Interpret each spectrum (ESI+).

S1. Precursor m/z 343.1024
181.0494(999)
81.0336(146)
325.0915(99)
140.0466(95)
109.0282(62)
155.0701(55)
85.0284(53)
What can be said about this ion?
[M+H-H2O]+ of C15H20O10; a weak lead is COc1cc(C(=O)OCC2OC(O)C(O)C(O)C2O)cc(OC)c1O or something close to it. Likely class: Tannins. (p = 0.59). RT 1.6 min.
Ranked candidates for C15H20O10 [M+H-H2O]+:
  COc1cc(C(=O)OCC2OC(O)C(O)C(O)C2O)cc(OC)c1O (59%)
  Benzoic acid + 1O, 2MeO, O-Hex, COc1cc(C(=O)OC2OC(CO)C(O)C(O)C2O)cc(OC)c1O (5%)
  not listed (36%)

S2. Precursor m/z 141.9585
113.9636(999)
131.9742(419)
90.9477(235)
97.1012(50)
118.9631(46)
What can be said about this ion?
Reads as inorganic or metal-containing ion. (p = 0.80). RT 1.7 min.

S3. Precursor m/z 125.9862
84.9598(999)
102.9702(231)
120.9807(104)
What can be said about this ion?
Likely calcium adduct ion: CaC3H4NO2+. (p = 0.65). RT 1.7 min.

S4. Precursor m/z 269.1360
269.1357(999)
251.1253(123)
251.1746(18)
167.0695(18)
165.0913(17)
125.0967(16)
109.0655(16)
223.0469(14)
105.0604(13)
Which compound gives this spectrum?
Fragments: 251.1253 C12H20NaO4+, 167.0695 C9H11O3+, 165.0913 C10H13O2+. Ion formula probably C12H22NaO5+. (p = 0.80). RT 1.7 min.

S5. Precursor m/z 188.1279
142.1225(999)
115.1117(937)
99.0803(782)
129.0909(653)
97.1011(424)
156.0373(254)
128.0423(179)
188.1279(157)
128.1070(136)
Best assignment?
Assigned ions: 142.1225 C8H16NO+, 115.1117 C7H15O+, 99.0803 C6H11O+. [M+H]+ of C9H17NO3; best candidate, uncertain: 2-amino-4-oxononanoic acid, CCCCCC(=O)CC(N)C(=O)O. Likely class: Carboxylic acids and derivatives. (p = 0.52). RT 1.7 min.
Ranked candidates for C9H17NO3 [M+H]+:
  2-amino-4-oxononanoic acid, CCCCCC(=O)CC(N)C(=O)O (52%)
  not listed (48%)

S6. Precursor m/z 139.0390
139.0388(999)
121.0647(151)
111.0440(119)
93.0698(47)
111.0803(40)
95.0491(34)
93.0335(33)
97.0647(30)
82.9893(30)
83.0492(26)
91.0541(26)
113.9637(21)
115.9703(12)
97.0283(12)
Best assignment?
Ion formula C7H7O3+; adduct and structure open. RT 1.7 min.

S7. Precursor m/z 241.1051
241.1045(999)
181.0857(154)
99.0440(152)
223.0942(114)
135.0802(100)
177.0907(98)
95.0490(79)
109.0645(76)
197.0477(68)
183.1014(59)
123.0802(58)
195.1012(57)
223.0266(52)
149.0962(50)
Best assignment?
Ion formula probably C10H18NaO5+. Another ion of the same compound would help confirm this. (p = 0.86). RT 1.8 min.

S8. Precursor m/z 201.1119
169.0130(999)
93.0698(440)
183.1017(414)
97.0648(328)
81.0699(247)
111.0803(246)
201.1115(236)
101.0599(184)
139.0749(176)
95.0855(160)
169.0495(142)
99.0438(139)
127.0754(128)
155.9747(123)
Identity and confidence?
Ion formula C10H17O4+; adduct and structure open. This scan alone may not settle the call. (p = 0.97). RT 1.8 min.

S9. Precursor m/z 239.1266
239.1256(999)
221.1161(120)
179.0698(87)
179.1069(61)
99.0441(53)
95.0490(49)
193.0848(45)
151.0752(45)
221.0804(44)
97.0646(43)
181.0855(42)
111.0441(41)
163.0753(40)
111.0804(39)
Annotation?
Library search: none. No confident formula. Neutral losses: H2O to 221.1161, C2H6O to 193.0848. By mass alone: 111.0804 C7H11O+, 111.0441 C6H7O2+, 99.0441 C5H7O2+, 97.0646 C6H9O+, 95.0490 C6H7O+. RT 1.9 min.

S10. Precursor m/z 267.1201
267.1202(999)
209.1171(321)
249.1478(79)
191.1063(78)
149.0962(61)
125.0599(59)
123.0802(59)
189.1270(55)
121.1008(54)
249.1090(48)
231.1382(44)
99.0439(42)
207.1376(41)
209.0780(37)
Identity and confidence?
Ion C12H20NaO5+, likely [M+Na]+ of C12H20O5; structure open. (p = 0.86). RT 1.9 min.

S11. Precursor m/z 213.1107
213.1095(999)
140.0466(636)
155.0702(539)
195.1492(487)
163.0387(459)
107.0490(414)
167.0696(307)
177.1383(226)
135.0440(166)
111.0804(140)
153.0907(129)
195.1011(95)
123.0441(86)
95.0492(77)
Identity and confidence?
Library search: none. No confident formula. Neutral losses: H2O to 195.1011, C2H6O to 167.0696, C2H4O2 to 153.0907. By mass alone: 155.0702 C8H11O3+, 123.0441 C7H7O2+, 111.0804 C7H11O+, 107.0490 C7H7O+, 95.0492 C6H7O+. RT 1.9 min.

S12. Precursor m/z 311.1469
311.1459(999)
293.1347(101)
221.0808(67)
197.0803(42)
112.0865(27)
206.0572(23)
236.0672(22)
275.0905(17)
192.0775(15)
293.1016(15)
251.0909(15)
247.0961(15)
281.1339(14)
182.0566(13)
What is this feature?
Fragment formulas: 293.1347 C14H22NaO5+, 197.0803 C10H13O4+. Ion formula probably C14H24NaO6+. RT 2.0 min.

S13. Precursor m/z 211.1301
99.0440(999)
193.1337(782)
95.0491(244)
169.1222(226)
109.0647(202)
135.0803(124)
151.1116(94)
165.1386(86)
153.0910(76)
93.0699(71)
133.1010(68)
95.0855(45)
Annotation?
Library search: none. No confident formula. By mass alone: 169.1222 C10H17O2+, 165.1386 C10H17N2+. RT 2.0 min.

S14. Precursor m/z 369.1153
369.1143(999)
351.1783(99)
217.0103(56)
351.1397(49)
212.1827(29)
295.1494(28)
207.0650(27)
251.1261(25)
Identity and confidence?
Ion formula C15H22NaO9+; adduct and structure open. This scan alone may not settle the call. RT 2.0 min.

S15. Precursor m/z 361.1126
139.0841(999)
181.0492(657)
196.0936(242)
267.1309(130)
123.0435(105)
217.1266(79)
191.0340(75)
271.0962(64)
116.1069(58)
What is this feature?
Peaks explained: 191.0340 C10H7O4+, 181.0492 C9H9O4+, 123.0435 C7H7O2+. Ion C15H21O10+, likely [M+H]+ of C15H20O10; structure open. RT 2.0 min.

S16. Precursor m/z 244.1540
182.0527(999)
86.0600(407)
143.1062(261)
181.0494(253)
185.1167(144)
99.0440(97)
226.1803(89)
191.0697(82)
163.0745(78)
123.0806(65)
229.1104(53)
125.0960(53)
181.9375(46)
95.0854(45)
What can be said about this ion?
Ion formula probably C12H22NO4+. Another ion of the same compound would help confirm this. RT 2.1 min.

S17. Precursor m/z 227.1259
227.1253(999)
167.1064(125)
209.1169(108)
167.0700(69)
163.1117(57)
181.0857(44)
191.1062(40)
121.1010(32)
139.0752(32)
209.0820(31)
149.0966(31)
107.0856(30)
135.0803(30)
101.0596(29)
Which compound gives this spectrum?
Ion formula probably C10H20NaO4+. This spectrum alone may not be enough to confirm it. (p = 0.72). RT 2.1 min.

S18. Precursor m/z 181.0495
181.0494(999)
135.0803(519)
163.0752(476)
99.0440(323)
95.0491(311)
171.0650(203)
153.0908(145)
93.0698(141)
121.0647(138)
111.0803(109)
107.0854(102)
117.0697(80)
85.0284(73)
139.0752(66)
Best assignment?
Ion formula C9H9O4+; adduct and structure open. RT 2.1 min.

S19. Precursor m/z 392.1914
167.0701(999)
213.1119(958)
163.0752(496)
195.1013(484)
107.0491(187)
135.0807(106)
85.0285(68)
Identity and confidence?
Peaks explained: 213.1119 C11H17O4+, 195.1013 C11H15O3+, 167.0701 C9H11O3+, 163.0752 C10H11O2+. [M+NH4]+ of C17H26O9; a weak lead is Dihydrosyringin, COc1cc(CCCO)cc(OC)c1OC1OC(CO)C(O)C(O)C1O or something close to it. Likely class: Organooxygen compounds. (p = 0.61). RT 2.1 min.
Ranked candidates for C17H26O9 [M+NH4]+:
  Dihydrosyringin, COc1cc(CCCO)cc(OC)c1OC1OC(CO)C(O)C(O)C1O (61%)
  not listed (39%)

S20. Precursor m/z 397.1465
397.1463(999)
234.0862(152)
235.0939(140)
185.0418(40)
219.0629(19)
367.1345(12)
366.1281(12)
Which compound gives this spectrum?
Assigned ions: 235.0939 C11H16NaO4+, 219.0629 C10H12NaO4+, 185.0418 C6H10NaO5+. [M+Na]+ of C17H26O9; a weak lead is Dihydrosyringin, COc1cc(CCCO)cc(OC)c1OC1OC(CO)C(O)C(O)C1O or something close to it. (p = 0.54). RT 2.1 min.
Ranked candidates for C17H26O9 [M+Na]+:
  Dihydrosyringin, COc1cc(CCCO)cc(OC)c1OC1OC(CO)C(O)C(O)C1O (54%)
  not listed (46%)

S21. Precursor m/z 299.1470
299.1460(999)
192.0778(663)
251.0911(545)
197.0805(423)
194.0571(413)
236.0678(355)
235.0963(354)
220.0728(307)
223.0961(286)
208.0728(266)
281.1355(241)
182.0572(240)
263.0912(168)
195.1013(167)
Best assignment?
Ion formula probably C13H24NaO6+. This scan alone may not settle the call. RT 2.1 min.

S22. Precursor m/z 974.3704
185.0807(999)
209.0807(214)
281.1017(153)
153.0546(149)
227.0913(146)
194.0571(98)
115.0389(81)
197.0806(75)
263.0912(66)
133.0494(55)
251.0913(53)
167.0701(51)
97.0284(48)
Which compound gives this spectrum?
Fragment formulas: 281.1017 C14H17O6+, 209.0807 C11H13O4+, 185.0807 C9H13O4+. Ion formula probably C40H64NO26+. (p = 0.67). RT 2.2 min.

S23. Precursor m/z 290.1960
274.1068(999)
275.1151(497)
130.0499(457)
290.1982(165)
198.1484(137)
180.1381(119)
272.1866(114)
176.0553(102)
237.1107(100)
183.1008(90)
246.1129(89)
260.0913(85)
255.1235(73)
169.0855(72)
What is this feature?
Ion formula probably C14H28NO5+. This scan alone may not settle the call. RT 2.3 min.

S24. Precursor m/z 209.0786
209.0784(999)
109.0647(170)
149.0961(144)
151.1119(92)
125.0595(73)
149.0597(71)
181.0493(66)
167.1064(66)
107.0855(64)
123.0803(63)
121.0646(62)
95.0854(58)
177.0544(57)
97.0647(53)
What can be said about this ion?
Ion C9H14NaO4+, likely [M+Na]+ of C9H14O4; structure open. Another ion of the same compound would help confirm this. (p = 0.81). RT 2.3 min.

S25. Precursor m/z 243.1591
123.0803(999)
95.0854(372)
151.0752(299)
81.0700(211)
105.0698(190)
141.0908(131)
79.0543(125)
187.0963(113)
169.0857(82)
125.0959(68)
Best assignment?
Fragment formulas: 105.0698 C8H9+, 95.0854 C7H11+, 81.0700 C6H9+. Ion C13H23O4+, likely [M+H]+ of C13H22O4; structure open. (p = 0.88). RT 2.4 min.

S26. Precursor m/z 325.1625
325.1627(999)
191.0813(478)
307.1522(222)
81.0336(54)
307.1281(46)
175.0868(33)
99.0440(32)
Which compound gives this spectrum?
Reads as metal adduct ion. (p = 0.65). RT 2.4 min.

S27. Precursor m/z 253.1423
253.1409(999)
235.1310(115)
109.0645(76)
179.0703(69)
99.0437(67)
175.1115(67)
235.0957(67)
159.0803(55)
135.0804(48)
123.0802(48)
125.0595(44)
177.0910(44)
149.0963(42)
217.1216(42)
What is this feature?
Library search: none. No confident formula. Neutral losses: H2O to 235.1310, 2 H2O to 217.1216. By mass alone: 149.0963 C10H13O+, 125.0595 C7H9O2+, 109.0645 C7H9O+, 99.0437 C5H7O2+. RT 2.4 min.

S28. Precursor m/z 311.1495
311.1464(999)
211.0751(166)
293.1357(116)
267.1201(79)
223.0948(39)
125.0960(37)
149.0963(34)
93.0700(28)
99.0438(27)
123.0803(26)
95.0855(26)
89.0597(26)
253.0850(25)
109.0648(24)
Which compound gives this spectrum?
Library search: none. No confident formula. Neutral losses: C6H10O5 to 149.0963. By mass alone: 149.0963 C10H13O+, 99.0438 C5H7O2+, 95.0855 C7H11+, 93.0700 C7H9+, 89.0597 C4H9O2+. RT 2.4 min.

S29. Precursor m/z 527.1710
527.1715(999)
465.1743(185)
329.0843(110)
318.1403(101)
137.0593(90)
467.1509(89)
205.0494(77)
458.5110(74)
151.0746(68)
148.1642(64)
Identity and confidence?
Ion formula probably C22H32NaO13+. This scan alone may not settle the call. (p = 0.80). RT 2.4 min.

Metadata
Study organism: Homo sapiens
Acquired on: Q Exactive
Material: surface swab
Setting: house
Extract: ethanol
Dataset: Homechem LCMS data
Tags: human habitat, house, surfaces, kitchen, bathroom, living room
